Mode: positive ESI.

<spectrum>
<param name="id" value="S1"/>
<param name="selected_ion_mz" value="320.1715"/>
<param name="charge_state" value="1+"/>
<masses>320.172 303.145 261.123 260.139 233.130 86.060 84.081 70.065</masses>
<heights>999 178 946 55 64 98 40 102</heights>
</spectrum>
[M+H]+ of C15H21N5O3; probably N=C(N)NCCCC1NC(=O)C(Cc2ccc(O)cc2)NC1=O or a near isomer. Observed at 1.3 min. CE 30.
Candidates for C15H21N5O3 [M+H]+, with the chance of each: N=C(N)NCCCC1NC(=O)C(Cc2ccc(O)cc2)NC1=O: 73% | something else: 27%

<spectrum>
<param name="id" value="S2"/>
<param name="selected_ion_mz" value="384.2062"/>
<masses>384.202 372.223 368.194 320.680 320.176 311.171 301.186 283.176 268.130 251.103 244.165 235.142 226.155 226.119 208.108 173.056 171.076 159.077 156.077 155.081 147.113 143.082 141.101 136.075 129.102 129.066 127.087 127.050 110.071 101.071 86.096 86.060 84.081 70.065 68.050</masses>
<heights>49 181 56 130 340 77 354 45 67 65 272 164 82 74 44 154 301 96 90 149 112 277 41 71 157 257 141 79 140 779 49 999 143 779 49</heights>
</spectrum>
Tentative formulas, best first: C17H30N5O3S+ 0.08. Small ions: 171.076 C7H11N2O3+, 155.081 C7H11N2O2+, 143.082 C6H11N2O2+, 129.102 C6H13N2O+, 129.066 C5H9N2O2+, 101.071 C4H9N2O+, 86.060 C4H8NO+, 70.065 C4H8N+. Commonly read as 70.065 (proline immonium), though other structures fit. Observed at 1.3 min. CE 30.

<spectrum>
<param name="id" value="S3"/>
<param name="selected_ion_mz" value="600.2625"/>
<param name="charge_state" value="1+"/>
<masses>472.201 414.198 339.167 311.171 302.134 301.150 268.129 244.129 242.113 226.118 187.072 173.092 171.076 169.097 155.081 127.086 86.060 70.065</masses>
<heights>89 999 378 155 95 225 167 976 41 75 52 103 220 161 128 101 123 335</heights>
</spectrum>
Fragments: 414.198 C17H28N5O7+, 339.167 C15H23N4O5+, 244.129 C10H18N3O4+, 70.065 C4H8N+. C24H38N7O11+; most likely C24H37N7O11 as [M+H]+. No structure assigned. Observed at 1.3 min. CE 30.

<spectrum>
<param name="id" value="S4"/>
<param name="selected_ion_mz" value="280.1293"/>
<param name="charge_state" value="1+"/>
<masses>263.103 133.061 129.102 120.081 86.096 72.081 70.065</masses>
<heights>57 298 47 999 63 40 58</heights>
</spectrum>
[M+H]+ of C13H17N3O4; a weak lead is Phe-Asn, NC(=O)CC(NC(=O)C(N)Cc1ccccc1)C(=O)O or something close to it. Observed at 1.3 min. CE 30.
Candidates for C13H17N3O4 [M+H]+, with the chance of each: Phe-Asn, NC(=O)CC(NC(=O)C(N)Cc1ccccc1)C(=O)O: 58% | something else: 42%

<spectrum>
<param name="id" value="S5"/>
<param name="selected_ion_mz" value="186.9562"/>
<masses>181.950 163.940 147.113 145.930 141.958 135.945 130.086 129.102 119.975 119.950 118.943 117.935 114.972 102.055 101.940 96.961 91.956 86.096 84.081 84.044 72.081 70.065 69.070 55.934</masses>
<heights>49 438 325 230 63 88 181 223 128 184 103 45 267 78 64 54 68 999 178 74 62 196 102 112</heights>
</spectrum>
Likely inorganic or metal-containing ion. The spectrum may be mixed. Observed at 1.4 min. CE 30.

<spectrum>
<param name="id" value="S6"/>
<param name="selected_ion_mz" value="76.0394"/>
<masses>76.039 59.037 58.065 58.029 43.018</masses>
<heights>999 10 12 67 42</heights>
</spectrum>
[M+H]+ of C2H5NO2; best candidate, uncertain: Acetohydroxamic acid, CC(=O)NO. Observed at 1.4 min. CE 30.
Candidates for C2H5NO2 [M+H]+, with the chance of each: Acetohydroxamic acid, CC(=O)NO: 54% | Glycine, NCC(=O)O: 6% | something else: 40%

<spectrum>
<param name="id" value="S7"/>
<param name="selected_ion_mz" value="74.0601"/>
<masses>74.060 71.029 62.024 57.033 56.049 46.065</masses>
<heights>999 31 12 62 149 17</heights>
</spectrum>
Assigned ions: 57.033 C3H5O+, 56.049 C3H6N+. The ion is C3H8NO+. May be an in-source fragment. Observed at 1.4 min. CE 30.

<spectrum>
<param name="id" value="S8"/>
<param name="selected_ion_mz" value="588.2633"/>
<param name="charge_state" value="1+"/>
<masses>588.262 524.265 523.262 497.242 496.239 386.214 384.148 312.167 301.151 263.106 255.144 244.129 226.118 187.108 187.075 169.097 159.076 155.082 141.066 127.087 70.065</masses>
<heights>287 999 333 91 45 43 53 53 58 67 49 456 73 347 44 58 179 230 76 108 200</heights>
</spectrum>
Small ions: 169.097 C8H13N2O2+, 159.076 C6H11N2O3+, 155.082 C7H11N2O2+, 141.066 C6H9N2O2+, 127.087 C6H11N2O+, 70.065 C4H8N+. Commonly read as 70.065 (proline immonium), though other structures fit. Observed at 1.4 min. CE 30.

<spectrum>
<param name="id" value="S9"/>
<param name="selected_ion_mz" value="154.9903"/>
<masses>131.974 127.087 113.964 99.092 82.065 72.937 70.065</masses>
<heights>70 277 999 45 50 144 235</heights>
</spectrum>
Probably not a sample metabolite as such: iron adduct ion, FeC4H7N2O+. The spectrum may be mixed. Observed at 1.4 min. CE 30.

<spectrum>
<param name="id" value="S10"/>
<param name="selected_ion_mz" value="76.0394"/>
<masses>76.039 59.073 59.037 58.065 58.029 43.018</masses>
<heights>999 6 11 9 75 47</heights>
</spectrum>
[M+H]+ of C2H5NO2; best candidate, uncertain: Acetohydroxamic acid, CC(=O)NO. Observed at 1.5 min. CE 30.
Candidates for C2H5NO2 [M+H]+, with the chance of each: Acetohydroxamic acid, CC(=O)NO: 54% | Glycine, NCC(=O)O: 6% | something else: 40%

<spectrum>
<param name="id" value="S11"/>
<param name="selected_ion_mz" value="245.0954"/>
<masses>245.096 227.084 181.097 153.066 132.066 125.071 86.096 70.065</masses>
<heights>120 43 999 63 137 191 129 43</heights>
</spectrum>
[M+H]+ of C10H16N2O3S; a weak lead is Cyclo(L-Pro-OMet), C[S+]([O-])CCC1NC(=O)C2CCCN2C1=O or something close to it. Likely class: Carboxylic acids and derivatives. Observed at 1.5 min. CE 30.
Candidates for C10H16N2O3S [M+H]+, with the chance of each: Cyclo(L-Pro-OMet), C[S+]([O-])CCC1NC(=O)C2CCCN2C1=O: 62% | something else: 38%

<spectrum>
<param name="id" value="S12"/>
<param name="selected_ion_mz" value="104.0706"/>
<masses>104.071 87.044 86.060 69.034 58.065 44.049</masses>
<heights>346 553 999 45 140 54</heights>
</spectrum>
C4H10NO2+; most likely C4H9NO2 as [M+H]+. No structure assigned. This scan alone may not settle the call. Observed at 1.5 min. CE 30.
Candidates for C4H9NO2 [M+H]+, with the chance of each: gamma-Aminobutyric acid, NCCCC(=O)O: 35% | something else: 65%

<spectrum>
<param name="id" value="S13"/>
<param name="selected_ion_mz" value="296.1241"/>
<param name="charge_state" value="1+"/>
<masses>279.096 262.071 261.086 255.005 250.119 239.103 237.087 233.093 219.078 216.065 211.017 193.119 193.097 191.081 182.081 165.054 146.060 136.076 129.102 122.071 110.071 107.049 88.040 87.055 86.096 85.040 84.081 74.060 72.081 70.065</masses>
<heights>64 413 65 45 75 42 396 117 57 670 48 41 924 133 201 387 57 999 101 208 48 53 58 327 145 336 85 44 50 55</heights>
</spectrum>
[M+H]+ of C13H17N3O5; probably Asparaginyl-Tyrosine, NC(=O)CC(N)C(=O)NC(Cc1ccc(O)cc1)C(=O)O or a near isomer. Observed at 1.5 min. CE 30.
Candidates for C13H17N3O5 [M+H]+, with the chance of each: Asparaginyl-Tyrosine, NC(=O)CC(N)C(=O)NC(Cc1ccc(O)cc1)C(=O)O: 73% | something else: 27%

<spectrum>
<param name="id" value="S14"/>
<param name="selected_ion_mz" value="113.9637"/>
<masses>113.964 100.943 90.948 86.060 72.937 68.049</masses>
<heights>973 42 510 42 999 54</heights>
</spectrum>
Probably not a sample metabolite as such: iron adduct ion, FeC2H4NO+. Observed at 1.5 min. CE 30.

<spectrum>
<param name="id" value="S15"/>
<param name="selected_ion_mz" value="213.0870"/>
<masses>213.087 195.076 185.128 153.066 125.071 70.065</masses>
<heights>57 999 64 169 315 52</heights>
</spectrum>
Peaks explained: 195.076 C9H11N2O3+, 153.066 C7H9N2O2+, 125.071 C6H9N2O+. [M+H]+ of C9H12N2O4; a weak lead is O=C(O)CC1NC(=O)C2CCCN2C1=O or something close to it. Observed at 1.5 min. CE 30.
Candidates for C9H12N2O4 [M+H]+, with the chance of each: O=C(O)CC1NC(=O)C2CCCN2C1=O: 57% | something else: 43%

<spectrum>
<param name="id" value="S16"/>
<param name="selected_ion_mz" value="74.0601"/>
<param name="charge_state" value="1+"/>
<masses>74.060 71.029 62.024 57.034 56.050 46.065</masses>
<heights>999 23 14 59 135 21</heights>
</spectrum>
Fragment formulas: 57.034 C3H5O+, 56.050 C3H6N+, 46.065 C2H8N+. The ion is C3H8NO+. May be an in-source fragment. Observed at 1.5 min. CE 30.

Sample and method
Source: Lacticaseibacillus casei
MS platform: Thermo Orbitrap Exploris 120
Sample metadata: material: bacterial cells; medium: MRS; genotype: evolved strain; treatment: hydrogen peroxide oxidative stress; time: 2 hours; dose: 1.5 mM; method: positive ion mode, reversed phase
Data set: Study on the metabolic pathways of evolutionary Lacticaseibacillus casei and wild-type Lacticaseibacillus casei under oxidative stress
